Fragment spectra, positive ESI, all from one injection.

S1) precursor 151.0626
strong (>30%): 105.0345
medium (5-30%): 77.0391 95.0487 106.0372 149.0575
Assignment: The ion is C6H7N4O+. This scan alone may not settle the call. Much of the strong signal is not assigned to this ion. Observed at 6.0 min.

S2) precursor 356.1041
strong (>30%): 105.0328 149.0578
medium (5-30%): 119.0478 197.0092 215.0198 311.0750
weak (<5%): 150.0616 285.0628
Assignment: Formula candidates: C15H19FN3O4S+ 0.46. Observed at 6.0 min.

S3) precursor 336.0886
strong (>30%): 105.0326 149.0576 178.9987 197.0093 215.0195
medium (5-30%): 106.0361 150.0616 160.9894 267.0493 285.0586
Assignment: Probably not a sample metabolite as such: calcium adduct ion, CaC11H22NO8+. Observed at 6.1 min.

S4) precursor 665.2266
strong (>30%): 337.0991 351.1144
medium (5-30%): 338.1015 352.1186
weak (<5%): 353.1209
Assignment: Formula candidates: C28H41O18+ 0.35; C35H37O13+ 0.09. Observed at 6.3 min.

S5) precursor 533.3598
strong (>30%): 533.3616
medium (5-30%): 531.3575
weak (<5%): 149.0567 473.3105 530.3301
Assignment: Tentative composition C26H54NaO9+. This ion alone may not settle the call. Observed at 6.4 min.

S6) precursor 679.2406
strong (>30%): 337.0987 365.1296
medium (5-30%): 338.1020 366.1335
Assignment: Formula candidates: C36H39O13+ 0.14; C29H43O18+ 0.13. Observed at 6.6 min.

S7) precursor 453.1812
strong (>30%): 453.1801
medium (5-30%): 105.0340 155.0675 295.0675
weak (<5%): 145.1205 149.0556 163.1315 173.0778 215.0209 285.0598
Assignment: By mass alone: 163.1315 C8H19O3+. Formula candidates: C23H25N4O6+ 0.08. Observed at 6.7 min.

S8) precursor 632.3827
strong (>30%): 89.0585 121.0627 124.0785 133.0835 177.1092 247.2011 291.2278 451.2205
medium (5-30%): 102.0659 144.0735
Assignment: By mass alone: 89.0585 C4H9O2+. Observed at 6.8 min.

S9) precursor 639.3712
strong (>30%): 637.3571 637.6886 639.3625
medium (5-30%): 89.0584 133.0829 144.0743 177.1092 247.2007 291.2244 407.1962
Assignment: By mass alone: 89.0584 C4H9O2+. Observed at 6.8 min.

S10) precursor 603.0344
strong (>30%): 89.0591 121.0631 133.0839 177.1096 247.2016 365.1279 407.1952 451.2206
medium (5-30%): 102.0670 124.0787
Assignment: By mass alone: 89.0591 C4H9O2+. Observed at 6.9 min.

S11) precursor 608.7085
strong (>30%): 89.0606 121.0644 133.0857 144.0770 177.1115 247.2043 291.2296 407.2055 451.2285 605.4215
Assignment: By mass alone: 89.0606 C4H9O2+. Observed at 6.9 min.

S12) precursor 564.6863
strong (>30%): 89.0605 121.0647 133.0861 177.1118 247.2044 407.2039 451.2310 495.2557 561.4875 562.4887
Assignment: By mass alone: 89.0605 C4H9O2+. Observed at 6.9 min.

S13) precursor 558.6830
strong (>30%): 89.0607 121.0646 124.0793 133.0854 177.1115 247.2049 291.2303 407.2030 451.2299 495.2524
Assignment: By mass alone: 89.0607 C4H9O2+. Observed at 6.9 min.

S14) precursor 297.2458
strong (>30%): 81.0721 95.0879 109.1033 135.1188 [C10H15+] 153.1289 [C10H17O+] 169.1610 [C11H21O+] 183.1399 [C11H19O2+]
medium (5-30%): 93.0713 [C7H9+] 107.0869 [C8H11+] 186.2217
Assignment: Tentative composition C18H33O3+. This scan alone may not settle the call. Observed at 7.1 min.

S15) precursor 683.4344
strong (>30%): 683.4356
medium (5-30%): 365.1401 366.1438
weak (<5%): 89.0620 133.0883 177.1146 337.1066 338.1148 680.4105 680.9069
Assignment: Tentative composition C35H64NaO11+. Observed at 7.1 min.

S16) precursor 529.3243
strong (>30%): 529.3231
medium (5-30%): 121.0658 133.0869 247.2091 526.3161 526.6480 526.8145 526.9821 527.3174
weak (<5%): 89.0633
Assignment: Tentative composition C26H51NaO7P+. This ion alone may not settle the call. Observed at 7.1 min.

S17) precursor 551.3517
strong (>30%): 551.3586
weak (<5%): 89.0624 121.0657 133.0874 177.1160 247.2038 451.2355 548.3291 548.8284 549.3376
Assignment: Tentative composition C29H52NaO8+. This ion alone may not settle the call. Observed at 7.1 min.

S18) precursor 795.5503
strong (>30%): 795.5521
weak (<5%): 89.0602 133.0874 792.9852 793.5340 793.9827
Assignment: Tentative composition C39H80NaO14+. This ion alone may not settle the call. Observed at 7.2 min.

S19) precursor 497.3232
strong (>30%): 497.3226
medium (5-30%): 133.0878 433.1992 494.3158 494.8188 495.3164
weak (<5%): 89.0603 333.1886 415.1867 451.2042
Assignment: By mass alone: 89.0603 C4H9O2+. Observed at 7.2 min.

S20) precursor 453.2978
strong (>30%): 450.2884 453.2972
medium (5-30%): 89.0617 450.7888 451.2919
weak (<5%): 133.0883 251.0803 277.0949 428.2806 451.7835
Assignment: Tentative composition C27H42NaO4+. This ion alone may not settle the call. Observed at 7.2 min.

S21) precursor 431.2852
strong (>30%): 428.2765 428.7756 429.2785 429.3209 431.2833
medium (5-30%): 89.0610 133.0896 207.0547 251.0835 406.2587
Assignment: By mass alone: 89.0610 C4H9O2+. Observed at 7.3 min.

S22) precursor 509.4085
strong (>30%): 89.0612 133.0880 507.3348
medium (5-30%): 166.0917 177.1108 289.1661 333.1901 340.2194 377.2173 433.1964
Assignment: Tentative composition C27H57O8+. Observed at 7.3 min.

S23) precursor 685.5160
strong (>30%): 89.0613 [C4H9O2+] 133.0876 [C6H13O3+] 177.1139 [C8H17O4+]
medium (5-30%): 85.1018 [C6H13+] 117.0924 [C6H13O2+] 127.1507 134.0920 183.2133 315.2935 [C19H39O3+] 683.4380
Assignment: C35H73O12+; most likely C35H72O12 as [M+H]+. No structure assigned. Class: Organooxygen compounds. Observed at 7.3 min.
Candidates for C35H72O12 [M+H]+, with the chance of each: 0.42 CCCCCCCCCCCCCOCCOCCOCCOCCOCCOCCOCCOCCOCCOCCOCCO; 0.05 CC(C)CCCCCCCCCCOCCOCCOCCOCCOCCOCCOCCOCCOCCOCCOCCO; 0.53 something else

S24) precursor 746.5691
strong (>30%): 89.0613 [C4H9O2+] 133.0870 [C6H13O3+] 177.1136 [C8H17O4+] 746.5693 [C37H80NO13+ precursor]
medium (5-30%): 183.2122 [C13H27+] 221.1393 [C10H21O5+] 271.2654 [C17H35O2+] 315.2921 [C19H39O3+] 729.5425 [C37H77O13+ (NH3 lost)] 730.5497
Assignment: C37H80NO13+; most likely C37H76O13 as [M+NH4]+. No structure assigned. Class: Organooxygen compounds. This scan alone may not settle the call. Observed at 7.4 min.
Candidates for C37H76O13 [M+NH4]+, with the chance of each: 0.32 CCCCCCCCCCCCCOCCOCCOCCOCCOCCOCCOCCOCCOCCOCCOCCOCCO; 0.68 something else

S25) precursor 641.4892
strong (>30%): 89.0621 133.0876 [C6H13O3+] 177.1123 [C8H17O4+]
medium (5-30%): 85.1031 [C6H13+] 183.2112 [C13H27+] 271.2676 325.2021 [C18H29O5+] 340.2229 362.2318 639.3965
Assignment: C33H69O11+; most likely C33H68O11 as [M+H]+. No structure assigned. Class: Organooxygen compounds. This scan alone may not settle the call. Observed at 7.4 min.
Candidates for C33H68O11 [M+H]+, with the chance of each: 0.27 C13-Alcohol-10-ethoxylate, CCCCCCCCCCCCCOCCOCCOCCOCCOCCOCCOCCOCCOCCOCCO; 0.73 something else

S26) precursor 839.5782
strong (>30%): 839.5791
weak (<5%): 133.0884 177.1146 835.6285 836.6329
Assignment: Tentative composition C41H84NaO15+. This scan alone may not settle the call. Observed at 7.4 min.

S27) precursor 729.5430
strong (>30%): 89.0617 [C4H9O2+] 133.0872 [C6H13O3+] 177.1138 [C8H17O4+]
medium (5-30%): 85.1025 [C6H13+] 113.1343 [C8H17+] 117.0932 134.0909 183.2114 [C13H27+] 221.1415 315.2930 [C19H39O3+]
Assignment: Tentative composition C37H77O13+. This ion alone may not settle the call. Observed at 7.4 min.

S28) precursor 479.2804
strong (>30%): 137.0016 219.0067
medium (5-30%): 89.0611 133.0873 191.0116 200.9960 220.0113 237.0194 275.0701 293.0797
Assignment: By mass alone: 89.0611 C4H9O2+. Formula candidates: C23H44O8P+ 0.13. Observed at 7.4 min.

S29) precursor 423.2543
strong (>30%): 152.9963 [C3H6O5P+] 162.9806 [C4H4O5P+] 180.9912 [C4H6O6P+]
medium (5-30%): 134.9855 [C3H4O4P+] 199.0018
weak (<5%): 181.9946 237.0540 [C8H14O6P+]
Assignment: [M+H]+ of C20H39O7P; best candidate, uncertain: dibutyl 2-dibutoxyphosphorylbutanedioate, CCCCOC(=O)CC(C(=O)OCCCC)P(=O)(OCCCC)OCCCC. This scan alone may not settle the call. Observed at 7.4 min.
Candidates for C20H39O7P [M+H]+, with the chance of each: 0.52 dibutyl 2-dibutoxyphosphorylbutanedioate, CCCCOC(=O)CC(C(=O)OCCCC)P(=O)(OCCCC)OCCCC; 0.48 something else

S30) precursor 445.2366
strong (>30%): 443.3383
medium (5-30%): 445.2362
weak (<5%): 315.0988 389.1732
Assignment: Tentative composition C20H39NaO7P+. This scan alone may not settle the call. Much of the strong signal is not assigned to this ion. Observed at 7.4 min.

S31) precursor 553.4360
strong (>30%): 89.0618 133.0874 [C6H13O3+] 177.1140 [C8H17O4+] 340.2225 340.7235
medium (5-30%): 85.1029 [C6H13+] 117.0918 [C6H13O2+] 127.1491 [C9H19+] 183.2126 [C13H27+] 371.2321 [C16H35O9+]
Assignment: C29H61O9+; most likely C29H60O9 as [M+H]+. No structure assigned. Class: Organooxygen compounds. This scan alone may not settle the call. Observed at 7.4 min.
Candidates for C29H60O9 [M+H]+, with the chance of each: 0.19 CCCCCCCCCCCCCOCCOCCOCCOCCOCCOCCOCCOCCO; 0.81 something else

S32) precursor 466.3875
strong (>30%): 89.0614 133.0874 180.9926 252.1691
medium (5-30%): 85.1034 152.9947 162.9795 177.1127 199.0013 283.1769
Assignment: By mass alone: 89.0614 C4H9O2+. Observed at 7.5 min.

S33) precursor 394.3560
strong (>30%): 89.0611 133.0869 195.1238 [C8H19O5+]
medium (5-30%): 85.1031 [C6H13+] 90.0654 151.0973 [C6H15O4+] 177.1135 207.0183 230.1565 377.3398
Assignment: Tentatively 2-[2-[2-(2-tridecoxyethoxy)ethoxy]ethoxy]ethanol, CCCCCCCCCCCCCOCCOCCOCCOCCO or a related isomer (C21H44O5, [M+NH4]+). Class: Organooxygen compounds. Observed at 7.6 min.
Candidates for C21H44O5 [M+NH4]+, with the chance of each: 0.61 2-[2-[2-(2-tridecoxyethoxy)ethoxy]ethoxy]ethanol, CCCCCCCCCCCCCOCCOCCOCCOCCO; 0.39 something else

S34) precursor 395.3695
strong (>30%): 95.0865 [C7H11+] 105.0718 [C8H9+] 133.1002 [C10H13+] 145.1030 [C11H13+] 147.1172 [C11H15+] 159.1177 [C12H15+] 395.3711 [C29H47+ precursor]
medium (5-30%): 81.0723 107.0870 [C8H11+] 109.1017 [C8H13+]
Assignment: Tentative composition C29H47+. Observed at 7.8 min.
Candidates, with the chance of each: 0.19 Ikshusterol, CCC(CCC(C)C1CCC2C3C(O)C=C4CC(O)CCC4(C)C3CCC12C)C(C)C as [M+H-2H2O]+; 0.04 Stigmast-4-ene-3,6-diol, CCC(CCC(C)C1CCC2C3CC(O)C4=CC(O)CCC4(C)C3CCC12C)C(C)C as [M+H-2H2O]+; 0.04 CCC(CCC(C)C1CCC2C3C=CC4=CC=CCC4(C)C3CCC12C)C(C)C as [M+H]+; 0.73 something else

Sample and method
Source: Homo sapiens
Mass spectrometer: maXis
Study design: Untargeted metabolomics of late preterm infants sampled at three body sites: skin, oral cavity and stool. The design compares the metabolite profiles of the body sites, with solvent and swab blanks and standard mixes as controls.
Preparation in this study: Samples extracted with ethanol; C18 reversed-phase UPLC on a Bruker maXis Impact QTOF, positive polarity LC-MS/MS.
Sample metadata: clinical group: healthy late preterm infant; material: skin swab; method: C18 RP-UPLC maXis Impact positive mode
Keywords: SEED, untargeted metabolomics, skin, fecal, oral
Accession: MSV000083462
